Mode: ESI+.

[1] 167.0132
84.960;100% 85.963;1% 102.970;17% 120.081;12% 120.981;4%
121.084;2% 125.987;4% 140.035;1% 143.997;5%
Reads as calcium adduct ion (CaC5H7N2O2+). (p = 0.86). RT = 1.0 min

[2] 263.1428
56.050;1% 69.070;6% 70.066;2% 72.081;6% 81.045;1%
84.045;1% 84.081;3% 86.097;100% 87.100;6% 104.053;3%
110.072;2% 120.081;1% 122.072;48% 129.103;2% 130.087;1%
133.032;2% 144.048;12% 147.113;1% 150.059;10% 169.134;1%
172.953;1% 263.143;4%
Likely Leu-met, CSCCC(NC(=O)C(N)CC(C)C)C(=O)O or a close isomer (C11H22N2O3S, [M+H]+). Likely class: Carboxylic acids and derivatives. (p = 0.79). RT = 1.1 min.
Chance of each structure for C11H22N2O3S [M+H]+: Leu-met, CSCCC(NC(=O)C(N)CC(C)C)C(=O)O: 43%; H-Ile-Met-OH, CCC(C)C(N)C(=O)NC(CCSC)C(=O)O: 8%; none of these: 49%
Assigned peaks: 69.070 C5H9+ (C6H14N2O3S lost); 72.081 C4H10N+ (C7H13NO3S lost); 86.097 C5H12N+ (C6H11NO3S lost); 144.048 C6H10NOS+ (C5H13NO2 lost); 150.059 C5H12NO2S+ (C6H11NO lost); 263.143 C11H23N2O3S+ precursor

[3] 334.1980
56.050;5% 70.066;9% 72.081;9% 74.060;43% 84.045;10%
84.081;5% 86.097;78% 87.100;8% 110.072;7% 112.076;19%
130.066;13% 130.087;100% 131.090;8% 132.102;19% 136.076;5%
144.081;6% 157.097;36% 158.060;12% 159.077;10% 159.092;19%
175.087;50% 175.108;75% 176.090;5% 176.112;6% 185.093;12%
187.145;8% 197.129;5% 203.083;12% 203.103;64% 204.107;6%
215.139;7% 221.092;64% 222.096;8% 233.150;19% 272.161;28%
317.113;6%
Tentatively Thr-Thr-Leu, CC(C)CC(NC(=O)C(NC(=O)C(N)C(C)O)C(C)O)C(=O)O or a related isomer (C14H27N3O6, [M+H]+). (p = 0.51). RT = 1.1 min.
Chance of each structure for C14H27N3O6 [M+H]+: Thr-Thr-Leu, CC(C)CC(NC(=O)C(NC(=O)C(N)C(C)O)C(C)O)C(=O)O: 19%; Thr-Thr-Ile, CCC(C)C(NC(=O)C(NC(=O)C(N)C(C)O)C(C)O)C(=O)O: 7%; none of these: 74%
Assigned peaks: 56.050 C3H6N+; 70.066 C4H8N+; 72.081 C4H10N+; 74.060 C3H8NO+; 84.045 C4H6NO+; 84.081 C5H10N+; 86.097 C5H12N+; 110.072 C5H8N3+; 112.076 C6H10NO+; 130.066 C9H8N+; 130.087 C6H12NO2+; 132.102 C6H14NO2+; 136.076 C8H10NO+ (C6H18N2O5 lost); 144.081 C10H10N+ (C4H18N2O6 lost); 157.097 C7H13N2O2+ (C7H15NO4 lost); 158.060 C10H8NO+ (C4H20N2O5 lost); 159.077 C6H11N2O3+ (C8H17NO3 lost); 159.092 C10H11N2+ (C4H17NO6 lost); 175.087 C10H11N2O+ (C4H17NO5 lost); 175.108 C7H15N2O3+ (C7H13NO3 lost); 185.093 C8H13N2O3+ (C6H15NO3 lost); 187.145 C9H19N2O2+ (C5H9NO4 lost); 197.129 C10H17N2O2+ (C4H11NO4 lost); 203.083 C11H11N2O2+ (C3H17NO4 lost); 203.103 C8H15N2O4+ (C6H13NO2 lost); 215.139 C10H19N2O3+ (C4H9NO3 lost); 221.092 C11H13N2O3+ (C3H15NO3 lost); 233.150 C10H21N2O4+ (C4H7NO2 lost); 272.161 C12H22N3O4+ (C2H6O2 lost)

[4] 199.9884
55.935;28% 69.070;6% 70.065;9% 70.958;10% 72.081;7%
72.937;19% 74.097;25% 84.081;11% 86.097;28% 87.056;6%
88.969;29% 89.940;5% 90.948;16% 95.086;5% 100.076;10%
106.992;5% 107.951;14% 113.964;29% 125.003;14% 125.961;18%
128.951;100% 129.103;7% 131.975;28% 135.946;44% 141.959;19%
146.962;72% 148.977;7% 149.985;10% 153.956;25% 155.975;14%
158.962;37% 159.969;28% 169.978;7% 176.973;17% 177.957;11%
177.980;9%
Likely inorganic or metal-containing ion. (p = 0.80). RT = 1.1 min

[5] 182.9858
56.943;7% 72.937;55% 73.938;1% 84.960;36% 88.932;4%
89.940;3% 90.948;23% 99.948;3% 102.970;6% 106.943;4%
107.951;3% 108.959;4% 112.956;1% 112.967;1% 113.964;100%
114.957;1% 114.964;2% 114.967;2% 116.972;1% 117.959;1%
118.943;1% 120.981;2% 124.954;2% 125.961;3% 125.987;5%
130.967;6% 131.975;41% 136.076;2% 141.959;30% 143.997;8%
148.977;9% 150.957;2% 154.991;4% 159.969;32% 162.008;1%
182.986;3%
Likely inorganic or metal-containing ion. (p = 0.80). RT = 1.1 min

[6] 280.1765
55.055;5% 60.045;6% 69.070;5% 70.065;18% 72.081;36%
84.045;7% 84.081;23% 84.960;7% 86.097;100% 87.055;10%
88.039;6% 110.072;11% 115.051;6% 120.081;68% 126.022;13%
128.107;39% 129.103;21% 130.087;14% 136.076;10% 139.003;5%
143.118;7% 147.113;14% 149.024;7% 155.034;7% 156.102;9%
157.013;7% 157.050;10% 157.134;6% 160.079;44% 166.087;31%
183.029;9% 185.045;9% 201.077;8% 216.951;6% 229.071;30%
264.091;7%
By mass alone: 157.134 C8H17N2O+, 147.113 C6H15N2O2+, 143.118 C7H15N2O+, 130.087 C6H12NO2+, 129.103 C6H13N2O+, 128.107 C7H14NO+, 115.051 C4H7N2O2+, 110.072 C5H8N3+, 88.039 C3H6NO2+, 87.055 C3H7N2O+, 86.097 C5H12N+, 84.081 C5H10N+, 72.081 C4H10N+, 70.065 C4H8N+, 60.045 C2H6NO+, 55.055 C4H7+. Often a marker: 86.097 (leucine or isoleucine immonium), 84.081 (lysine or pipecolate immonium), 70.065 (proline immonium); isomers are possible. No confident formula. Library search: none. RT = 1.2 min

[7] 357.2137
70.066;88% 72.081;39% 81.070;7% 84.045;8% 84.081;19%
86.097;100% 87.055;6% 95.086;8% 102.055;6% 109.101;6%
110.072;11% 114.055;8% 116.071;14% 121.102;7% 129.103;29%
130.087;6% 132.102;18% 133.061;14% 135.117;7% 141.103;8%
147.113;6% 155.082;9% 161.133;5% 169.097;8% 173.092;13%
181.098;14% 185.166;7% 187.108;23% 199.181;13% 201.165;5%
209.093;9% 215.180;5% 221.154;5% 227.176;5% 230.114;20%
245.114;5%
C16H29N4O5+; most likely C16H28N4O5 as [M+H]+. No structure assigned. A better scan would help confirm this. (p = 0.89). RT = 1.2 min.
Assigned peaks: 70.066 C4H8N+; 72.081 C4H10N+; 81.070 C6H9+; 84.045 C4H6NO+; 84.081 C5H10N+; 86.097 C5H12N+; 87.055 C3H7N2O+; 95.086 C7H11+; 102.055 C4H8NO2+; 109.101 C8H13+; 110.072 C5H8N3+; 114.055 C5H8NO2+; 116.071 C5H10NO2+; 121.102 C9H13+; 129.103 C6H13N2O+; 130.087 C6H12NO2+; 132.102 C6H14NO2+; 133.061 C4H9N2O3+; 135.117 C10H15+; 141.103 C7H13N2O+; 147.113 C6H15N2O2+; 155.082 C7H11N2O2+; 161.133 C12H17+ (C4H12N4O5 lost); 169.097 C8H13N2O2+ (C8H16N2O3 lost); 173.092 C7H13N2O3+ (C9H16N2O2 lost); 181.098 C9H13N2O2+ (C7H16N2O3 lost); 185.166 C10H21N2O+ (C6H8N2O4 lost); 187.108 C8H15N2O3+ (C8H14N2O2 lost); 199.181 C11H23N2O+ (C5H6N2O4 lost); 209.093 C10H13N2O3+ (C6H16N2O2 lost); 221.154 C14H21O2+ (C2H8N4O3 lost); 227.176 C12H23N2O2+ (C4H6N2O3 lost); 230.114 C9H16N3O4+ (C7H13NO lost); 245.114 C10H17N2O5+ (C6H12N2 lost)

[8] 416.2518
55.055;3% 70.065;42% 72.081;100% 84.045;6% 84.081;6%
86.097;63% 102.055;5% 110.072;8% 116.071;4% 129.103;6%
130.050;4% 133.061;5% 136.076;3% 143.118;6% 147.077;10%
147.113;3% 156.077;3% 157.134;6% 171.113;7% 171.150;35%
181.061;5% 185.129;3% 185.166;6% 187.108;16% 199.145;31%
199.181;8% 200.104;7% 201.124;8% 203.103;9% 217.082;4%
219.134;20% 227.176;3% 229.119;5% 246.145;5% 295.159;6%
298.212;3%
C18H34N5O6+; most likely C18H33N5O6 as [M+H]+. No structure assigned. (p = 0.75). RT = 1.2 min.
Assigned peaks: 70.065 C4H8N+; 72.081 C4H10N+; 84.045 C4H6NO+; 84.081 C5H10N+; 86.097 C5H12N+; 102.055 C4H8NO2+; 110.072 C5H8N3+; 129.103 C6H13N2O+; 133.061 C4H9N2O3+; 143.118 C7H15N2O+; 147.077 C5H11N2O3+; 157.134 C8H17N2O+; 171.113 C8H15N2O2+; 171.150 C9H19N2O+; 181.061 C8H9N2O3+; 185.166 C10H21N2O+; 187.108 C8H15N2O3+; 199.145 C10H19N2O2+; 199.181 C11H23N2O+; 200.104 C8H14N3O3+; 201.124 C9H17N2O3+; 203.103 C8H15N2O4+; 219.134 C9H19N2O4+ (C9H15N3O2 lost); 229.119 C10H17N2O4+ (C8H17N3O2 lost); 246.145 C10H20N3O4+ (C8H14N2O2 lost)

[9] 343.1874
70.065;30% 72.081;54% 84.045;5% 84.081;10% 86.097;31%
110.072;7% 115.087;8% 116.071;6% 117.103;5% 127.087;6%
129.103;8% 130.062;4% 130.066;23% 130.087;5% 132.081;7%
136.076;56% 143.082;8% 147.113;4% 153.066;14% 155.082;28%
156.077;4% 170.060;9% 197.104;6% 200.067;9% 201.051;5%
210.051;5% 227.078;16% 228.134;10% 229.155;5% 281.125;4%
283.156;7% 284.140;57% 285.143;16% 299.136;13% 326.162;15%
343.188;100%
C17H23N6O2+; most likely C17H22N6O2 as [M+H]+. No structure assigned. A better scan would help confirm this. (p = 0.85). RT = 1.2 min.
Chance of each structure for C17H22N6O2 [M+H]+: NC(N)=NCCCC1NC(=O)C(Cc2c[nH]c3ccccc23)NC1=O: 45%; none of these: 55%
Assigned peaks: 70.065 C4H8N+; 72.081 C4H10N+; 84.045 C4H6NO+; 84.081 C5H10N+; 86.097 C5H12N+; 110.072 C5H8N3+; 115.087 C5H11N2O+; 116.071 C5H10NO2+; 117.103 C5H13N2O+; 127.087 C6H11N2O+; 129.103 C6H13N2O+; 130.062 C4H8N3O2+; 130.066 C9H8N+; 130.087 C6H12NO2+; 132.081 C9H10N+; 136.076 C8H10NO+; 143.082 C6H11N2O2+; 147.113 C6H15N2O2+ (C11H8N4 lost); 153.066 C7H9N2O2+ (C10H14N4 lost); 155.082 C7H11N2O2+ (C10H12N4 lost); 156.077 C6H10N3O2+ (C11H13N3 lost); 170.060 C11H8NO+ (C6H15N5O lost); 197.104 C8H13N4O2+ (C9H10N2 lost); 201.051 C8H5N6O+ (C9H18O lost); 228.134 C8H16N6O2+•; 283.156 C16H19N4O+ (CH4N2O lost); 284.140 C16H18N3O2+ (CH5N3 lost); 326.162 C17H20N5O2+ (NH3 lost); 343.188 C17H23N6O2+ precursor

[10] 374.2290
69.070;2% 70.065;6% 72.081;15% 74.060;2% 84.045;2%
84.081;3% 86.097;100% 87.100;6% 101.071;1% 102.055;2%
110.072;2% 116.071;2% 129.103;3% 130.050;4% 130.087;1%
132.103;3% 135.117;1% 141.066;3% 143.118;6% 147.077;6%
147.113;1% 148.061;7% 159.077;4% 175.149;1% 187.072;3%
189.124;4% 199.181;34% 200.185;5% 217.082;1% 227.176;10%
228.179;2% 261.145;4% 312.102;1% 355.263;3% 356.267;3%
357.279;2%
C17H32N3O6+; most likely C17H31N3O6 as [M+H]+. No structure assigned. (p = 0.99). RT = 1.2 min.
Chance of each structure for C17H31N3O6 [M+H]+: Leu-Leu-Glu, CC(C)CC(N)C(=O)NC(CC(C)C)C(=O)NC(CCC(=O)O)C(=O)O: 11%; Ile-Leu-Glu, CCC(C)C(N)C(=O)NC(CC(C)C)C(=O)NC(CCC(=O)O)C(=O)O: 6%; Ile-Ile-Glu, CCC(C)C(N)C(=O)NC(C(=O)NC(CCC(=O)O)C(=O)O)C(C)CC: 4%; none of these: 79%
Assigned peaks: 70.065 C4H8N+; 72.081 C4H10N+; 86.097 C5H12N+; 130.050 C5H8NO3+; 143.118 C7H15N2O+; 147.077 C5H11N2O3+; 148.061 C5H10NO4+; 159.077 C6H11N2O3+; 199.181 C11H23N2O+ (C6H9NO5 lost); 227.176 C12H23N2O2+ (C5H9NO4 lost); 261.145 C11H21N2O5+ (C6H11NO lost)

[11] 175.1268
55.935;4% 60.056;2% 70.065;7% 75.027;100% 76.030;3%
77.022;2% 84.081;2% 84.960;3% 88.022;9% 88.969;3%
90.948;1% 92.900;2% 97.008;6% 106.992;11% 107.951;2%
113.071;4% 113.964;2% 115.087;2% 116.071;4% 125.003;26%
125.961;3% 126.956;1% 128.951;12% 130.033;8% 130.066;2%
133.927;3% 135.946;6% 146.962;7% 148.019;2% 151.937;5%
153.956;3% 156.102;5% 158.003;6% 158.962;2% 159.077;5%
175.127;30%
Tentative composition C8H19N2S+. (p = 0.72). RT = 1.2 min.
Assigned peaks: 70.065 C4H8N+ (C4H11NS lost); 75.027 C3H7S+ (C5H12N2 lost); 88.022 C3H6NS+ (C5H13N lost); 175.127 C8H19N2S+ precursor

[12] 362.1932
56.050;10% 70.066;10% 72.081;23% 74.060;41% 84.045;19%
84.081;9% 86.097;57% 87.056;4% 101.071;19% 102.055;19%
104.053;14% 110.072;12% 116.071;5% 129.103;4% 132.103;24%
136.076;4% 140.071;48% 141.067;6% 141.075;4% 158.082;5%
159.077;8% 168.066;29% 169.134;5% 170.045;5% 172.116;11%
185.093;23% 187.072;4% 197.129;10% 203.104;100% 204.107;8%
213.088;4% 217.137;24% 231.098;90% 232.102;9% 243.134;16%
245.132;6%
Tentatively Thr-Glu-Ile, CCC(C)C(NC(=O)C(CCC(=O)O)NC(=O)C(N)C(C)O)C(=O)O or a related isomer (C15H27N3O7, [M+H]+). Likely class: Polypeptides. (p = 0.51). RT = 1.3 min.
Chance of each structure for C15H27N3O7 [M+H]+: Thr-Glu-Leu, CC(C)CC(NC(=O)C(CCC(=O)O)NC(=O)C(N)C(C)O)C(=O)O: 25%; Thr-Glu-Ile, CCC(C)C(NC(=O)C(CCC(=O)O)NC(=O)C(N)C(C)O)C(=O)O: 9%; none of these: 66%
Assigned peaks: 56.050 C3H6N+; 70.066 C4H8N+; 72.081 C4H10N+; 74.060 C3H8NO+; 84.045 C4H6NO+; 84.081 C5H10N+; 86.097 C5H12N+; 87.056 C3H7N2O+; 101.071 C4H9N2O+; 102.055 C4H8NO2+; 110.072 C5H8N3+; 116.071 C5H10NO2+; 129.103 C6H13N2O+; 132.103 C6H14NO2+; 136.076 C8H10NO+; 140.071 C7H10NO2+; 141.067 C6H9N2O2+; 158.082 C7H12NO3+; 159.077 C6H11N2O3+; 168.066 C8H10NO3+ (C7H18N2O4 lost); 169.134 C9H17N2O+ (C6H11NO6 lost); 170.045 C7H8NO4+ (C8H20N2O3 lost); 185.093 C8H13N2O3+ (C7H15NO4 lost); 187.072 C7H11N2O4+ (C8H17NO3 lost); 197.129 C10H17N2O2+ (C5H11NO5 lost); 203.104 C8H15N2O4+ (C7H13NO3 lost); 213.088 C9H13N2O4+ (C6H15NO3 lost); 231.098 C9H15N2O5+ (C6H13NO2 lost); 243.134 C11H19N2O4+ (C4H9NO3 lost)

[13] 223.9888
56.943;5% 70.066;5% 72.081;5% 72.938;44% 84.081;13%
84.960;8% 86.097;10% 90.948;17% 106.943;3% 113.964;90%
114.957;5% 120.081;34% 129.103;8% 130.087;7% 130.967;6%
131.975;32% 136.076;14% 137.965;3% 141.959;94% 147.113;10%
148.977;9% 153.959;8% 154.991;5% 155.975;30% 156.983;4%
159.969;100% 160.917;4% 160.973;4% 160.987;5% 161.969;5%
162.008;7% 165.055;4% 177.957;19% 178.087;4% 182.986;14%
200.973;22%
Likely inorganic or metal-containing ion. (p = 0.80). RT = 1.3 min

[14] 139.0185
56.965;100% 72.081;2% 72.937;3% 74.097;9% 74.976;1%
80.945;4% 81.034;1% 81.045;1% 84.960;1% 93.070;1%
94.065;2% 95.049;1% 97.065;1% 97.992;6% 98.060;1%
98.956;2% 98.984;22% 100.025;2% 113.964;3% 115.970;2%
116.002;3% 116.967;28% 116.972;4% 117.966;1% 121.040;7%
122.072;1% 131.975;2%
Reads as calcium adduct ion (CaC4H7N2O+). (p = 0.55). RT = 1.3 min

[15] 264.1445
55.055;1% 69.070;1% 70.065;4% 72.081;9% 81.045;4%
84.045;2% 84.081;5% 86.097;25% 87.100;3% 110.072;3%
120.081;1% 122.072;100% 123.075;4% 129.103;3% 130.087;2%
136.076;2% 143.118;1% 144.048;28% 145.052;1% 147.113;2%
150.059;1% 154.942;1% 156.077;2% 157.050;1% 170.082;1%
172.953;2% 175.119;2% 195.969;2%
By mass alone: 122.072 C6H8N3+, 86.097 C5H12N+, 72.081 C4H10N+. Often a marker: 86.097 (leucine or isoleucine immonium); isomers are possible. No confident formula. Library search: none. RT = 1.3 min

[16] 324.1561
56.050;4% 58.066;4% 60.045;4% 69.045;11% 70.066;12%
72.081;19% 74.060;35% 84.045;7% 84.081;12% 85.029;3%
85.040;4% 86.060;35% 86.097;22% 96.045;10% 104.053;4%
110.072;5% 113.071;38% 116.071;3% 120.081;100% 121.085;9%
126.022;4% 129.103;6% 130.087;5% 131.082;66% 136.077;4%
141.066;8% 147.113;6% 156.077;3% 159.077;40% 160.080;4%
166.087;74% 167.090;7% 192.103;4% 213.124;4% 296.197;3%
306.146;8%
Tentatively Gly-Thr-Phe, CC(O)C(NC(=O)CN)C(=O)NC(Cc1ccccc1)C(=O)O or a related isomer (C15H21N3O5, [M+H]+). Likely class: Carboxylic acids and derivatives. (p = 0.63). RT = 1.3 min.
Chance of each structure for C15H21N3O5 [M+H]+: Gly-Thr-Phe, CC(O)C(NC(=O)CN)C(=O)NC(Cc1ccccc1)C(=O)O: 63%; Thr-Gly-Phe, CC(O)C(N)C(=O)NCC(=O)NC(Cc1ccccc1)C(=O)O: 5%; none of these: 32%
Assigned peaks: 69.045 C3H5N2+; 70.066 C4H8N+; 72.081 C4H10N+; 74.060 C3H8NO+; 84.045 C4H6NO+; 84.081 C5H10N+; 86.060 C4H8NO+; 86.097 C5H12N+; 96.045 C5H6NO+; 110.072 C5H8N3+; 113.071 C5H9N2O+; 120.081 C8H10N+; 129.103 C6H13N2O+ (C9H9NO4 lost); 130.087 C6H12NO2+ (C9H10N2O3 lost); 131.082 C5H11N2O2+ (C10H11NO3 lost); 136.077 C8H10NO+ (C7H12N2O4 lost); 141.066 C6H9N2O2+ (C9H13NO3 lost); 147.113 C6H15N2O2+ (C9H7NO3 lost); 159.077 C6H11N2O3+ (C9H11NO2 lost); 166.087 C9H12NO2+ (C6H10N2O3 lost); 213.124 C10H17N2O3+ (C5H5NO2 lost); 306.146 C15H20N3O4+ (H2O lost)

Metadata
Organism or sample type: Mus musculus
Mass spectrometer: Q-Exactive
Sample metadata: material: feces; genotype: Apoe knockout
Title: ApoEKO IHC mousegut
